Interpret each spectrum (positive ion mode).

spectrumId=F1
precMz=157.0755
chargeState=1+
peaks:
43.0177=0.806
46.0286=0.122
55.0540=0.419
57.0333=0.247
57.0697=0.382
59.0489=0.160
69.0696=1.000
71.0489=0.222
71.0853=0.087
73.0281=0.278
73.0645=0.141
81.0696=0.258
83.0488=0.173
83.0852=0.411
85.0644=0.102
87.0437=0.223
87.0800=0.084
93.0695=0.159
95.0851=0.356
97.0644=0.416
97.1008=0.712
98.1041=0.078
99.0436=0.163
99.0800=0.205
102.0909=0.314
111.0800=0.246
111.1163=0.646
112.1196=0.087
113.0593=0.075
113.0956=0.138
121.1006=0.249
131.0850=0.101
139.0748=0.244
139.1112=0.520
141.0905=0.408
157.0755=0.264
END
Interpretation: Fragments with one fitting formula: 121.1006 C9H13+, 97.1008 C7H13+, 95.0851 C7H11+, 93.0695 C7H9+. RT = 2.8 min

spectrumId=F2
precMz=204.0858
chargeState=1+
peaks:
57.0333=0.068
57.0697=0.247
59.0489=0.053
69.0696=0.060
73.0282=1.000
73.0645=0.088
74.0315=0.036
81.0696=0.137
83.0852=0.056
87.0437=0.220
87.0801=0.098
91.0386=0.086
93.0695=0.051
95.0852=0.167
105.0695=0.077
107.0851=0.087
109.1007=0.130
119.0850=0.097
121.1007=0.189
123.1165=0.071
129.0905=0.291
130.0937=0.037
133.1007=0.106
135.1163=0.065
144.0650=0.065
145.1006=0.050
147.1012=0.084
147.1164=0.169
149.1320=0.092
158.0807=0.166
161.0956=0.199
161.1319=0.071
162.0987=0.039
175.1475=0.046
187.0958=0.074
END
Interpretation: C8H14NO5+; most likely C8H13NO5 as [M+H]+. No structure assigned. RT = 2.7 min.
Fragment ions: 158.0807: C7H12NO3+ (loss of CH2O2) | 144.0650: C6H10NO3+ (loss of C2H4O2) | 129.0905: C7H13O2+ (loss of CHNO3) | 95.0852: C7H11+ | 93.0695: C7H9+ | 91.0386: C3H7O3+ | 87.0801: C5H11O+ | 87.0437: C4H7O2+ | 83.0852: C6H11+ | 81.0696: C6H9+ | 73.0645: C4H9O+ | 73.0282: C3H5O2+ | 69.0696: C5H9+ | 59.0489: C3H7O+ | 57.0697: C4H9+ | 57.0333: C3H5O+

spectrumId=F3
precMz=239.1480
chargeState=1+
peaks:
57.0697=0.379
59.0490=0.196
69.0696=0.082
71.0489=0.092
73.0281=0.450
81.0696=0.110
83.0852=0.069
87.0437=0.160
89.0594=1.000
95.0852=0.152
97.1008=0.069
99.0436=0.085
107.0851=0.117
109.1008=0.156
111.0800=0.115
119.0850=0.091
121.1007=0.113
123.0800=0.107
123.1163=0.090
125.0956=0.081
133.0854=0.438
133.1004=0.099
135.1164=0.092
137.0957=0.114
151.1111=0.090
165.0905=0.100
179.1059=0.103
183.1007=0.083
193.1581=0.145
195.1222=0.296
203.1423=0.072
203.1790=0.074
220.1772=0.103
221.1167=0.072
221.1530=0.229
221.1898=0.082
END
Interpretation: Ion formula probably C10H23O6+. May be an in-source fragment. RT = 2.5 min.
Fragment ions: 195.1222: C8H19O5+ (loss of C2H4O) | 137.0957: C9H13O+ | 133.0854: C6H13O3+ | 125.0956: C8H13O+ | 123.1163: C9H15+ | 123.0800: C8H11O+ | 121.1007: C9H13+ | 119.0850: C9H11+ | 111.0800: C7H11O+ | 109.1008: C8H13+ | 107.0851: C8H11+ | 99.0436: C5H7O2+ | 97.1008: C7H13+ | 95.0852: C7H11+ | 89.0594: C4H9O2+ | 87.0437: C4H7O2+ | 83.0852: C6H11+ | 81.0696: C6H9+ | 73.0281: C3H5O2+ | 71.0489: C4H7O+ | 69.0696: C5H9+ | 59.0490: C3H7O+ | 57.0697: C4H9+

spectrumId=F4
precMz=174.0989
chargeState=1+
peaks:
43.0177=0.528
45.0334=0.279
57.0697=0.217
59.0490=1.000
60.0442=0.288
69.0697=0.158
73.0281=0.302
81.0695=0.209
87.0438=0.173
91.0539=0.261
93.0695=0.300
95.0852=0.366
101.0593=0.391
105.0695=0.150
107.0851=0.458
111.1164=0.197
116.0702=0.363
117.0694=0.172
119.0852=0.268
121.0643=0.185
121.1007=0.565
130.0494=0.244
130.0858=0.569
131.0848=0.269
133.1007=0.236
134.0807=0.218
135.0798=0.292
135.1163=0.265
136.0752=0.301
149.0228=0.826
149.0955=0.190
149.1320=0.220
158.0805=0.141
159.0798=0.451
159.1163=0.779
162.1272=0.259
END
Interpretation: Fragments with one fitting formula: 158.0805 C7H12NO3+, 134.0807 C5H12NO3+, 130.0858 C6H12NO2+, 130.0494 C5H8NO3+, 116.0702 C5H10NO2+, 107.0851 C8H11+, 105.0695 C8H9+, 101.0593 C5H9O2+, 95.0852 C7H11+, 93.0695 C7H9+, 91.0539 C7H7+, 81.0695 C6H9+, 69.0697 C5H9+, 57.0697 C4H9+. Commonly read as 91.0539 (benzyl or tropylium), though other structures fit. RT = 2.8 min

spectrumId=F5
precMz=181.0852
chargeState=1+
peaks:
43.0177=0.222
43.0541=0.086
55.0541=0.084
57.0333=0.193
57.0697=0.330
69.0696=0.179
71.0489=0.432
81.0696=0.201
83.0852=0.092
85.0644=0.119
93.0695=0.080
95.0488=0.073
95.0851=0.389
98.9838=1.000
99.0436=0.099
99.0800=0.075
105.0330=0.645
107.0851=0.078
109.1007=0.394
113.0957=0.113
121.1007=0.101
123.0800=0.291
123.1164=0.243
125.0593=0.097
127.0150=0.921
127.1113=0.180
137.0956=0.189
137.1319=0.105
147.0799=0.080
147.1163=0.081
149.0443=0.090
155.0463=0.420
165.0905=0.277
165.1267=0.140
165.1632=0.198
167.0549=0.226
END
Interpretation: C10H13O3+; most likely C10H12O3 as [M+H]+. No structure assigned. RT = 2.8 min.
Fragment ions: 137.0956: C9H13O+ (loss of CO2) | 125.0593: C7H9O2+ (loss of C3H4O) | 123.0800: C8H11O+ (loss of C2H2O2) | 109.1007: C8H13+ (loss of C2O3) | 107.0851: C8H11+ (loss of C2H2O3) | 105.0330: C7H5O+ (loss of C3H8O2) | 99.0800: C6H11O+ (loss of C4H2O2) | 99.0436: C5H7O2+ (loss of C5H6O) | 95.0851: C7H11+ (loss of C3H2O3) | 95.0488: C6H7O+ (loss of C4H6O2) | 93.0695: C7H9+ (loss of C3H4O3) | 85.0644: C5H9O+ (loss of C5H4O2) | 83.0852: C6H11+ (loss of C4H2O3) | 81.0696: C6H9+ | 71.0489: C4H7O+ | 69.0696: C5H9+ | 57.0697: C4H9+ | 57.0333: C3H5O+ | 55.0541: C4H7+ | 43.0541: C3H7+ | 43.0177: C2H3O+

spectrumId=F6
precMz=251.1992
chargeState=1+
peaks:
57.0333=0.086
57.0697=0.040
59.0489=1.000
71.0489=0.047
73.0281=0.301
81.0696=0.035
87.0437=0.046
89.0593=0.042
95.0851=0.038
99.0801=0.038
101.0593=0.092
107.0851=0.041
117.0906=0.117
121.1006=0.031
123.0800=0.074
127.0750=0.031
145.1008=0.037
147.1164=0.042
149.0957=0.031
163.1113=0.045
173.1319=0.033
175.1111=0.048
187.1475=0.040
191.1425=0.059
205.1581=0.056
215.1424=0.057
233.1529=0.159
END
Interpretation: C16H27O2+; most likely C16H26O2 as [M+H]+. No structure assigned. RT = 2.6 min.
Fragment ions: 205.1581: C14H21O+ (loss of C2H6O) | 191.1425: C13H19O+ (loss of C3H8O) | 187.1475: C14H19+ (loss of C2H8O2) | 163.1113: C11H15O+ (loss of C5H12O) | 147.1164: C11H15+ | 123.0800: C8H11O+ | 117.0906: C6H13O2+ | 107.0851: C8H11+ | 101.0593: C5H9O2+ | 87.0437: C4H7O2+ | 73.0281: C3H5O2+ | 71.0489: C4H7O+ | 59.0489: C3H7O+ | 57.0333: C3H5O+

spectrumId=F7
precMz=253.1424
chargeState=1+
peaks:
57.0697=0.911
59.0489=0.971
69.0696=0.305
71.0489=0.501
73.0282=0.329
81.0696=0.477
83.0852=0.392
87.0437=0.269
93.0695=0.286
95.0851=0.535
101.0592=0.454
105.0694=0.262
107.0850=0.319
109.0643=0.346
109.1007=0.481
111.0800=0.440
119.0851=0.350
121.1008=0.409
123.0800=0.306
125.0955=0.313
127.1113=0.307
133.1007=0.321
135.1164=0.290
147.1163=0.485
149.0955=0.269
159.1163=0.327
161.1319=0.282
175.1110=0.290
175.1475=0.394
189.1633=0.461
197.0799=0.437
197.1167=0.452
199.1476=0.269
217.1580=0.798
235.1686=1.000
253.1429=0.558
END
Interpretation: The ion is C14H21O4+. RT = 2.9 min.
Fragment ions: 253.1429: C14H21O4+ (precursor) | 197.1167: C11H17O3+ (loss of C3H4O) | 197.0799: C10H13O4+ (loss of C4H8) | 175.1475: C13H19+ (loss of CH2O4) | 175.1110: C12H15O+ (loss of C2H6O3) | 161.1319: C12H17+ (loss of C2H4O4) | 159.1163: C12H15+ (loss of C2H6O4) | 149.0955: C10H13O+ | 147.1163: C11H15+ | 135.1164: C10H15+ | 133.1007: C10H13+ | 127.1113: C8H15O+ | 125.0955: C8H13O+ | 123.0800: C8H11O+ | 121.1008: C9H13+ | 119.0851: C9H11+ | 111.0800: C7H11O+ | 109.1007: C8H13+ | 109.0643: C7H9O+ | 107.0850: C8H11+ | 105.0694: C8H9+ | 101.0592: C5H9O2+ | 95.0851: C7H11+ | 93.0695: C7H9+ | 87.0437: C4H7O2+ | 83.0852: C6H11+ | 81.0696: C6H9+ | 73.0282: C3H5O2+ | 71.0489: C4H7O+ | 69.0696: C5H9+ | 59.0489: C3H7O+ | 57.0697: C4H9+

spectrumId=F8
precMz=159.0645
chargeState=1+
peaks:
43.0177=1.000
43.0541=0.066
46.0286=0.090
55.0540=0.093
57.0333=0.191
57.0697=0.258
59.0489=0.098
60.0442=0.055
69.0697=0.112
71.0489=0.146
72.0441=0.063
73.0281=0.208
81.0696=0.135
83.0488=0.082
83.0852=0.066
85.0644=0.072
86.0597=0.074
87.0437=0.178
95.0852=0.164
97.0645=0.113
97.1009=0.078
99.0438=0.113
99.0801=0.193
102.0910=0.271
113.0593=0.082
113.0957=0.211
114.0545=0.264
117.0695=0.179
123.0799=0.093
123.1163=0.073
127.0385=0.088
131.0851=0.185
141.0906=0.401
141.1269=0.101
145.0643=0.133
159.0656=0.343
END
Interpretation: C7H11O4+; most likely C7H10O4 as [M+H]+. No structure assigned. RT = 2.9 min.
Fragment ions: 159.0656: C7H11O4+ (precursor) | 127.0385: C6H7O3+ (loss of CH4O) | 113.0593: C6H9O2+ (loss of CH2O2) | 99.0438: C5H7O2+ (loss of C2H4O2) | 97.0645: C6H9O+ (loss of CH2O3) | 87.0437: C4H7O2+ (loss of C3H4O2) | 85.0644: C5H9O+ (loss of C2H2O3) | 83.0488: C5H7O+ (loss of C2H4O3) | 81.0696: C6H9+ (loss of CH2O4) | 73.0281: C3H5O2+ (loss of C4H6O2) | 71.0489: C4H7O+ (loss of C3H4O3) | 69.0697: C5H9+ (loss of C2H2O4) | 59.0489: C3H7O+ | 57.0697: C4H9+ | 57.0333: C3H5O+ | 55.0540: C4H7+ | 43.0541: C3H7+ | 43.0177: C2H3O+

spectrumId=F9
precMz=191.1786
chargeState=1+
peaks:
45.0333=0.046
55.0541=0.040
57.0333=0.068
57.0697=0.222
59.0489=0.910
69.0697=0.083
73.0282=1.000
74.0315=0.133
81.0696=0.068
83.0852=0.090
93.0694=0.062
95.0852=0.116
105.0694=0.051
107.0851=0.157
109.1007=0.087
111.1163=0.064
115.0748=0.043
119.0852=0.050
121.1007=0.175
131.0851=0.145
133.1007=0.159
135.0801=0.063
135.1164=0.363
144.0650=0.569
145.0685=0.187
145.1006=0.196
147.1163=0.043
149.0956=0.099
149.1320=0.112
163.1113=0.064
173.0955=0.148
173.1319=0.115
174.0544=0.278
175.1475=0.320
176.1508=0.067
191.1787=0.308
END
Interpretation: The ion is C14H23+. This ion alone may not settle the call. Some main peaks are unassigned, so the spectrum may be mixed. RT = 2.6 min

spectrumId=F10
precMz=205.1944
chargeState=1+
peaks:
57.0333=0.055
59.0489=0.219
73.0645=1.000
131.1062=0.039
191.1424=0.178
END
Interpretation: Ion formula probably C15H25+. This ion alone may not settle the call. Some main peaks are unassigned, so the spectrum may be mixed. RT = 2.5 min

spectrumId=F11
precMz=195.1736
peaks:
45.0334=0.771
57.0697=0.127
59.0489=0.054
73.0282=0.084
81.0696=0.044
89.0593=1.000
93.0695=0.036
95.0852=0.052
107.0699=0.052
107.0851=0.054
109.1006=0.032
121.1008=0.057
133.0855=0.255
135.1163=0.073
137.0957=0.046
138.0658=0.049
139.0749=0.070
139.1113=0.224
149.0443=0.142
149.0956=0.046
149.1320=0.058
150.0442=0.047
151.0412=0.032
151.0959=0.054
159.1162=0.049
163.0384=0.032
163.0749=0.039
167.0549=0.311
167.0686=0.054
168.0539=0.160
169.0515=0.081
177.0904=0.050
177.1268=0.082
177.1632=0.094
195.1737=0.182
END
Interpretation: C13H23O+; most likely C13H22O as [M+H]+. No structure assigned. RT = 2.5 min

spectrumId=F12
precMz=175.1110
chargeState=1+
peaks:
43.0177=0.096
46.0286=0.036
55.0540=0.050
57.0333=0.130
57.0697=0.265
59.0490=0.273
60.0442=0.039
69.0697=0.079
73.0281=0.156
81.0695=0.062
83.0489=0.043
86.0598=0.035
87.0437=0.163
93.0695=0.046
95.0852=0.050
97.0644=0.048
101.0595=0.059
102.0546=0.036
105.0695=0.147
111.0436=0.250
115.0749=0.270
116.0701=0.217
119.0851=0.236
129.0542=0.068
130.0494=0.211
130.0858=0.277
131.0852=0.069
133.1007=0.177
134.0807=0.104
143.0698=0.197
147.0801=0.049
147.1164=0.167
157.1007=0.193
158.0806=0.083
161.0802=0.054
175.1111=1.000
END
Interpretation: Ion formula probably C12H15O+. RT = 2.6 min

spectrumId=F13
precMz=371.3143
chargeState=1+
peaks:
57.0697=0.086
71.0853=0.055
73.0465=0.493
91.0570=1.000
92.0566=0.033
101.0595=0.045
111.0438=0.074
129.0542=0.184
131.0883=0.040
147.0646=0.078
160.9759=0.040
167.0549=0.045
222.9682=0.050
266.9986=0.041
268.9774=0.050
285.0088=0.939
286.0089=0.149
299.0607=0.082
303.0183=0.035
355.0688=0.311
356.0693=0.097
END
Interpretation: The ion is C22H43O4+. Some main peaks are unassigned, so the spectrum may be mixed. RT = 2.6 min

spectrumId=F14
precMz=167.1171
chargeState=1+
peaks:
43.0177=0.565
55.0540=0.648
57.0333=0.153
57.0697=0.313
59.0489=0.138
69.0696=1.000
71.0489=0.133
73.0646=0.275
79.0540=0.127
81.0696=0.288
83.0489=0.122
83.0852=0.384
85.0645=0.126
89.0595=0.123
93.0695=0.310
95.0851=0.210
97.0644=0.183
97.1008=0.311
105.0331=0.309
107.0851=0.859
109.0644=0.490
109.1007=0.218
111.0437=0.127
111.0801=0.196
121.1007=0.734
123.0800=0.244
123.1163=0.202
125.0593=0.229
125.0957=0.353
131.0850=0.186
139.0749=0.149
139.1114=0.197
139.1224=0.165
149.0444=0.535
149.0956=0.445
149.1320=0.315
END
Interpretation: C9H15N2O+; most likely C9H14N2O as [M+H]+. No structure assigned. RT = 2.6 min.
Fragment ions: 139.1224: C8H15N2+ (loss of CO) | 125.0957: C8H13O+ (loss of CH2N2) | 123.0800: C8H11O+ (loss of CH4N2) | 111.0801: C7H11O+ (loss of C2H4N2) | 109.1007: C8H13+ (loss of CH2N2O) | 109.0644: C7H9O+ (loss of C2H6N2) | 107.0851: C8H11+ (loss of CH4N2O) | 97.1008: C7H13+ (loss of C2H2N2O) | 97.0644: C6H9O+ (loss of C3H6N2) | 95.0851: C7H11+ (loss of C2H4N2O) | 93.0695: C7H9+ (loss of C2H6N2O) | 85.0645: C5H9O+ (loss of C4H6N2) | 83.0852: C6H11+ (loss of C3H4N2O) | 83.0489: C5H7O+ (loss of C4H8N2) | 81.0696: C6H9+ (loss of C3H6N2O) | 79.0540: C6H7+ (loss of C3H8N2O) | 73.0646: C4H9O+ (loss of C5H6N2) | 71.0489: C4H7O+ (loss of C5H8N2) | 69.0696: C5H9+ (loss of C4H6N2O) | 59.0489: C3H7O+ | 57.0697: C4H9+ | 57.0333: C3H5O+ | 55.0540: C4H7+ | 43.0177: C2H3O+

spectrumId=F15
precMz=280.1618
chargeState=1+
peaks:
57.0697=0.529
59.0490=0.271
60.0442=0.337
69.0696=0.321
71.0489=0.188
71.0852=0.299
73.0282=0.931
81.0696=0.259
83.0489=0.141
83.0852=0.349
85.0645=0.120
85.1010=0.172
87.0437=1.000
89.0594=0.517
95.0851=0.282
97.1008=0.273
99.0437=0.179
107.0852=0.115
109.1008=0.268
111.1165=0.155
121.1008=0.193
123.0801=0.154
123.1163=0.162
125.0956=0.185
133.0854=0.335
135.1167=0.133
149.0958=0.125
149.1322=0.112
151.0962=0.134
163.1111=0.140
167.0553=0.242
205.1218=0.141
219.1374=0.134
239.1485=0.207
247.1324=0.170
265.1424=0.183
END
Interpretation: C16H23O4+; most likely C16H22O4 as [M+H]+. No structure assigned. The selected precursor is its M+1 isotope peak. RT = 2.5 min

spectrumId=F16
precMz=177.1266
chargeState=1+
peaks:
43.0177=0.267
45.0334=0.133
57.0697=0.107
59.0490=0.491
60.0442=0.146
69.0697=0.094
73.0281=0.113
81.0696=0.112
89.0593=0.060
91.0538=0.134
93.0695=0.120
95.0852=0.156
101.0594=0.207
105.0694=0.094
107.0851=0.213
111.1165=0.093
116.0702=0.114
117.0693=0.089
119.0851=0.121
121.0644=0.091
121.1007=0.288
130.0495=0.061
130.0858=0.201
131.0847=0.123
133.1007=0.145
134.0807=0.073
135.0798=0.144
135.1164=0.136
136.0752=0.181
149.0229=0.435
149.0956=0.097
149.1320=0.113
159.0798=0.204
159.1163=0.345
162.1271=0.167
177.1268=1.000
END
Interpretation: C12H17O+; most likely C12H16O as [M+H]+. No structure assigned. RT = 2.5 min.
Fragment ions: 177.1268: C12H17O+ (precursor) | 159.1163: C12H15+ (loss of H2O) | 149.1320: C11H17+ (loss of CO) | 149.0956: C10H13O+ (loss of C2H4) | 135.1164: C10H15+ (loss of C2H2O) | 135.0798: C9H11O+ (loss of C3H6) | 133.1007: C10H13+ (loss of C2H4O) | 131.0847: C10H11+ (loss of C2H6O) | 121.1007: C9H13+ (loss of C3H4O) | 121.0644: C8H9O+ (loss of C4H8) | 119.0851: C9H11+ (loss of C3H6O) | 117.0693: C9H9+ (loss of C3H8O) | 111.1165: C8H15+ (loss of C4H2O) | 107.0851: C8H11+ (loss of C4H6O) | 105.0694: C8H9+ (loss of C4H8O) | 95.0852: C7H11+ (loss of C5H6O) | 93.0695: C7H9+ (loss of C5H8O) | 91.0538: C7H7+ (loss of C5H10O) | 81.0696: C6H9+ (loss of C6H8O) | 69.0697: C5H9+ | 59.0490: C3H7O+ | 57.0697: C4H9+ | 45.0334: C2H5O+ | 43.0177: C2H3O+

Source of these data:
Source: Archangium primigenium
Mass spectrometer: Orbitrap Fusion
Run details: method: Orbitrap Fusion
Title: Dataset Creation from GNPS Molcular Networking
